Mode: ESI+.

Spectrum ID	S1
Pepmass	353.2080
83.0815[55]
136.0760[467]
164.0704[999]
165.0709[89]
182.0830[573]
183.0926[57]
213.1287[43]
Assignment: Main product ions: 183.0926 C12H11N2+, 164.0704 C9H10NO2+, 136.0760 C8H10NO+. Best ion formula, uncertain: C18H29N2O5+. (p = 0.71). Retention 2.8 min.

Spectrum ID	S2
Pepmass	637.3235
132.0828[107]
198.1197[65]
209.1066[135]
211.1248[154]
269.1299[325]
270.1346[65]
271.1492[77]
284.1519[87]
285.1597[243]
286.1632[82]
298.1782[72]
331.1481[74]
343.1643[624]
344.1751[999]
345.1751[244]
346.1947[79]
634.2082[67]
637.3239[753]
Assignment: Best ion formula, uncertain: C34H45N4O8+. This ion alone may not settle the call. (p = 0.76). Retention 2.8 min.

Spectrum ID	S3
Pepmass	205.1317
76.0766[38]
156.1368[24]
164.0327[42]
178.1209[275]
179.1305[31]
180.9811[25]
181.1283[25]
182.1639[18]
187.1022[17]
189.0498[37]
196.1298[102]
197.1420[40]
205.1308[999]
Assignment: Composition C10H18N2NaO+; not identified further. A better scan would help confirm this. (p = 0.92). Retention 2.8 min.

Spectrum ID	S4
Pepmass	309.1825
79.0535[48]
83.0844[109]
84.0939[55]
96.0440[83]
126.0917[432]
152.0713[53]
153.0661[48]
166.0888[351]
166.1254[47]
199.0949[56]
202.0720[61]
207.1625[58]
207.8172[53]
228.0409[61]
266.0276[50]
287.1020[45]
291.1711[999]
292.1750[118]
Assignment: C16H25N2O4+; most likely C16H24N2O4 as [M+H]+. No structure assigned. A better scan would help confirm this. (p = 0.77). Retention 2.7 min.

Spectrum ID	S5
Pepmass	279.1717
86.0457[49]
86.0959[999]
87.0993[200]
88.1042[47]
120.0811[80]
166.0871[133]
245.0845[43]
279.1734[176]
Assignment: Tentatively H-Ile-Phe, CCC(C)C(N)C(=O)NC(Cc1ccccc1)C(=O)O or a related isomer (C15H22N2O3, [M+H]+). A better scan would help confirm this. (p = 0.55). Retention 2.7 min.
Structure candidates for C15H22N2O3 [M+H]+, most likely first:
- H-Ile-Phe, CCC(C)C(N)C(=O)NC(Cc1ccccc1)C(=O)O: 42%
- H-Leu-Phe-OH, CC(C)CC(N)C(=O)NC(Cc1ccccc1)C(=O)O: 8%
- not listed: 50%

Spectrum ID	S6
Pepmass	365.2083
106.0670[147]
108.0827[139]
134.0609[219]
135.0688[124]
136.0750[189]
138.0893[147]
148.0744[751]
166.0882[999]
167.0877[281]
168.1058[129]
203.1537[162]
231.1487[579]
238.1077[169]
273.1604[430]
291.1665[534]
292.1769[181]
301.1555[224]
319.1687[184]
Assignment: Main product ions: 301.1555 C17H21N2O3+, 273.1604 C16H21N2O2+, 231.1487 C14H19N2O+, 148.0744 C9H10NO+, 136.0750 C8H10NO+, 134.0609 C8H8NO+. Best ion formula, uncertain: C19H29N2O5+. (p = 0.75). Retention 2.9 min.

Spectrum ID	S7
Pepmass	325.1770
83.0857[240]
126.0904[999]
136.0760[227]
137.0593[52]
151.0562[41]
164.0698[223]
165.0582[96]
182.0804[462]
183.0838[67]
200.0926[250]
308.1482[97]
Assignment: Fragments: 182.0804 C9H12NO3+, 126.0904 C7H12NO+. Best ion formula, uncertain: C16H25N2O5+. (p = 0.58). Retention 2.6 min.

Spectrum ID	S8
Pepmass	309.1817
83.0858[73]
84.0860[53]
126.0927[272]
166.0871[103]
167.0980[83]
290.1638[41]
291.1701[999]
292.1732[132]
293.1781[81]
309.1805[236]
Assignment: C16H25N2O4+; most likely C16H24N2O4 as [M+H]+. No structure assigned. A better scan would help confirm this. (p = 0.76). Retention 2.7 min.

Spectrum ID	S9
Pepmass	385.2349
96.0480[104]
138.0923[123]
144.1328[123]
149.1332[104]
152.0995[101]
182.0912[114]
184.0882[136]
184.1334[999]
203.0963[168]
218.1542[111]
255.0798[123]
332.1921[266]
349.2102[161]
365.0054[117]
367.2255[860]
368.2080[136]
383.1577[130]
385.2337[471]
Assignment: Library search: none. Formula: undetermined. Precursor loses NH3 to 368.2080, H2O to 367.2255. Fragments with one fitting formula: 149.1332 C11H17+. Retention 2.7 min.

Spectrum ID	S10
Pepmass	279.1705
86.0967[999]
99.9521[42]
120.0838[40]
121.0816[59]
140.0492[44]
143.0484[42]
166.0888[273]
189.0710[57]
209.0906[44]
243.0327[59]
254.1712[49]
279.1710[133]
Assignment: Peaks explained: 209.0906 C10H13N2O3+, 143.0484 C10H7O+, 140.0492 C10H6N+, 86.0967 C5H12N+. [M+H]+ of C15H22N2O3; probably H-Ile-Phe, CCC(C)C(N)C(=O)NC(Cc1ccccc1)C(=O)O or a near isomer. Class: Carboxylic acids and derivatives. (p = 0.71). Retention 2.7 min.
Structure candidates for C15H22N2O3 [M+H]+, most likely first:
- H-Ile-Phe, CCC(C)C(N)C(=O)NC(Cc1ccccc1)C(=O)O: 34%
- H-Leu-Phe-OH, CC(C)CC(N)C(=O)NC(Cc1ccccc1)C(=O)O: 22%
- not listed: 44%

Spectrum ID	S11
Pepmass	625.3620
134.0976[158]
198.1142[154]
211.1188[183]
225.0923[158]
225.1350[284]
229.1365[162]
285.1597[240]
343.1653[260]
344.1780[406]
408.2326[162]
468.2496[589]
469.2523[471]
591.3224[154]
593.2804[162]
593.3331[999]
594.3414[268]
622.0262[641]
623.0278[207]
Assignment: C34H49N4O7+; most likely C34H48N4O7 as [M+H]+. No structure assigned. A better scan would help confirm this. (p = 0.85). Retention 2.9 min.

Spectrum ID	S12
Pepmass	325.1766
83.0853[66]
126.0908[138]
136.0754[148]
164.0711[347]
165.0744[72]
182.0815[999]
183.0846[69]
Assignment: Best ion formula, uncertain: C16H25N2O5+. A better scan would help confirm this. (p = 0.71). Retention 2.5 min.

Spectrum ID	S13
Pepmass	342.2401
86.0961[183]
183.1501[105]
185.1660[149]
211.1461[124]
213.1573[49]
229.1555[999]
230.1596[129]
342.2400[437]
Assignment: C17H32N3O4+; most likely C17H31N3O4 as [M+H]+. No structure assigned. A better scan would help confirm this. (p = 0.76). Retention 2.5 min.

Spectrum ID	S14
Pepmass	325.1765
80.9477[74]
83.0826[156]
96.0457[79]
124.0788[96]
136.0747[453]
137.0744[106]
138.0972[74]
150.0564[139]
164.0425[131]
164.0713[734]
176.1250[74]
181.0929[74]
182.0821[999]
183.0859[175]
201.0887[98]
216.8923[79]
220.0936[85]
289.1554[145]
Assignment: Assigned ions: 289.1554 C16H21N2O3+, 182.0821 C9H12NO3+, 164.0713 C9H10NO2+, 136.0747 C8H10NO+. Best ion formula, uncertain: C16H25N2O5+. (p = 0.54). Retention 2.5 min.
Structure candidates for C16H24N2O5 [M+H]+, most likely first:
- CCOC(=O)C=CC(CC1CCNC1=O)NC(=O)CCC(C)=O: 16%
- O=C(NCCCCCCO)On1c(O)c2c(c1O)C1CCC2C1: 4%
- not listed: 80%

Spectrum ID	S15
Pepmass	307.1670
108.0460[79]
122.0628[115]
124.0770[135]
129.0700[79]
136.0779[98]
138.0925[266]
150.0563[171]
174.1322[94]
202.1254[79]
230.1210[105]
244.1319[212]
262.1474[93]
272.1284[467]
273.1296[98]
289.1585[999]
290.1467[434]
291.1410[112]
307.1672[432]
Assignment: Best ion formula, uncertain: C16H23N2O4+. A better scan would help confirm this. Retention 2.8 min.

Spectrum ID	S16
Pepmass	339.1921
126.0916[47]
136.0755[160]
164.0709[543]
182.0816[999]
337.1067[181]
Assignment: Best ion formula, uncertain: C17H27N2O5+. A better scan would help confirm this. (p = 0.73). Retention 2.7 min.

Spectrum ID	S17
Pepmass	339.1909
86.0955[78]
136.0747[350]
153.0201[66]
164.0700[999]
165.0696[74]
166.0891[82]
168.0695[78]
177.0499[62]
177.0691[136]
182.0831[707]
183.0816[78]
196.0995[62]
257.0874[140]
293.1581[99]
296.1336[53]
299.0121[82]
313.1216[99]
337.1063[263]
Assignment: Best ion formula, uncertain: C17H27N2O5+. A better scan would help confirm this. (p = 0.73). Retention 2.8 min.

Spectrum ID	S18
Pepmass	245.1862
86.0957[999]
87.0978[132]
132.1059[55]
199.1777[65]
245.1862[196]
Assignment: C12H25N2O3+; most likely C12H24N2O3 as [M+H]+. No structure assigned. Class: Carboxylic acids and derivatives. A better scan would help confirm this. (p = 0.91). Retention 2.6 min.
Structure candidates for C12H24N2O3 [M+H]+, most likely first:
- Leucylleucine, CC(C)CC(N)C(=O)NC(CC(C)C)C(=O)O: 10%
- H-Leu-Ile-OH, CCC(C)C(NC(=O)C(N)CC(C)C)C(=O)O: 7%
- H-Ile-Leu-OH, CCC(C)C(N)C(=O)NC(CC(C)C)C(=O)O: 4%
- not listed: 79%

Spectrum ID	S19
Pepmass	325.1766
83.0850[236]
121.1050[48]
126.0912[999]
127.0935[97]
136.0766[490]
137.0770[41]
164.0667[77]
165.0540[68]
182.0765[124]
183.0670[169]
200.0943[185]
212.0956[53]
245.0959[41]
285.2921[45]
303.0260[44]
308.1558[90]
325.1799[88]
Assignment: Peaks explained: 165.0540 C9H9O3+, 136.0766 C8H10NO+, 126.0912 C7H12NO+, 83.0850 C6H11+. Best ion formula, uncertain: C16H25N2O5+. (p = 0.58). Retention 2.6 min.

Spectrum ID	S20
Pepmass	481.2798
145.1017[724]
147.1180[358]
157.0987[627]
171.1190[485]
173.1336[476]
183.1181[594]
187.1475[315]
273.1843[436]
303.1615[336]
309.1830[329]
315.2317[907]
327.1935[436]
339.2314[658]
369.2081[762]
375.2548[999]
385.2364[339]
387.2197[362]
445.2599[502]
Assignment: C26H41O8+; most likely C26H40O8 as [M+H]+. No structure assigned. A better scan would help confirm this. (p = 0.72). Retention 2.9 min.

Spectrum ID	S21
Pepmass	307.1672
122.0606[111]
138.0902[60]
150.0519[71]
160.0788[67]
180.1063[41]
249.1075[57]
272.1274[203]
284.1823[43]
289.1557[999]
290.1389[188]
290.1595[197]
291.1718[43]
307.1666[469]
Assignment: Best ion formula, uncertain: C16H23N2O4+. A better scan would help confirm this. (p = 0.85). Retention 2.8 min.
Structure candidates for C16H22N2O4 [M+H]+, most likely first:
- Phthoxazolin B, CC(=CC=CC=CC(O)c1cnco1)C(O)C(C)(C)C(N)=O: 11%
- 1,4-bis(7-oxoazepan-2-yl)but-2-ene-1,4-dione, O=C1CCCCC(C(=O)C=CC(=O)C2CCCCC(=O)N2)N1: 4%
- CC(C=CC(N)=O)=CC(C)C(=O)C=CCC1CC(=O)NC1O (in silico): 4%
- not listed: 81%

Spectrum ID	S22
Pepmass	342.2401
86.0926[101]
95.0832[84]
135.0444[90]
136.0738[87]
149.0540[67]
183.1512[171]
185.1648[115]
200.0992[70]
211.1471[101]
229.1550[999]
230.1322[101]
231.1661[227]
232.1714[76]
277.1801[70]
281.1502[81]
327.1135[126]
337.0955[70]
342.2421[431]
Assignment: Fragment formulas: 229.1550 C11H21N2O3+, 211.1471 C16H19+, 185.1648 C10H21N2O+, 135.0444 C8H7O2+. Tentatively diprotin A, CCC(C)C(N)C(=O)N1CCCC1C(=O)NC(C(=O)O)C(C)CC or a related isomer (C17H31N3O4, [M+H]+). Class: Carboxylic acids and derivatives. (p = 0.59). Retention 2.5 min.
Structure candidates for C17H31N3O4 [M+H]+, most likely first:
- diprotin A, CCC(C)C(N)C(=O)N1CCCC1C(=O)NC(C(=O)O)C(C)CC: 41%
- Ile-Pro-Leu, CCC(C)C(N)C(=O)N1CCCC1C(=O)NC(CC(C)C)C(=O)O: 4%
- CCC(C)C(N)C(=O)N1CCCC1C(=O)NC(C(=O)OC)C(C)C (in silico): 3%
- Leu-Pro-Ile, CCC(C)C(NC(=O)C1CCCN1C(=O)C(N)CC(C)C)C(=O)O: 3%
- not listed: 49%

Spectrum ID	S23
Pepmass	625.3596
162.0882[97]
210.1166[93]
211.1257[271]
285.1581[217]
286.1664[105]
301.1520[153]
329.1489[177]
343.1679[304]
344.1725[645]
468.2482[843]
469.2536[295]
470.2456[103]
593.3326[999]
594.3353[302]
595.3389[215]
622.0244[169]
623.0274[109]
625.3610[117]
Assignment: C34H49N4O7+; most likely C34H48N4O7 as [M+H]+. No structure assigned. A better scan would help confirm this. (p = 0.88). Retention 2.9 min.

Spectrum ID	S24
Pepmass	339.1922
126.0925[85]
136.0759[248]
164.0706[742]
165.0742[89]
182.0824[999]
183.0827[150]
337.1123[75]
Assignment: Best ion formula, uncertain: C17H27N2O5+. A better scan would help confirm this. (p = 0.73). Retention 2.7 min.

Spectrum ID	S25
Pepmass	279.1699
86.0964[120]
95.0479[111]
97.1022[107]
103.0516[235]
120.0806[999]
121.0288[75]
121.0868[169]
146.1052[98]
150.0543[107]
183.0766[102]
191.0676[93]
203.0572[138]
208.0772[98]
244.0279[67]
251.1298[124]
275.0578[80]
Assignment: Peaks explained: 150.0543 C8H8NO2+, 120.0806 C8H10N+, 86.0964 C5H12N+. Tentatively Phenylalanylisoleucine, CCC(C)C(NC(=O)C(N)Cc1ccccc1)C(=O)O or a related isomer (C15H22N2O3, [M+H]+). Class: Carboxylic acids and derivatives. (p = 0.52). Retention 2.7 min.
Structure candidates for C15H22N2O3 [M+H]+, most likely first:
- H-Phe-Leu-OH, CC(C)CC(NC(=O)C(N)Cc1ccccc1)C(=O)O: 10%
- Phenylalanylisoleucine, CCC(C)C(NC(=O)C(N)Cc1ccccc1)C(=O)O: 7%
- not listed: 83%
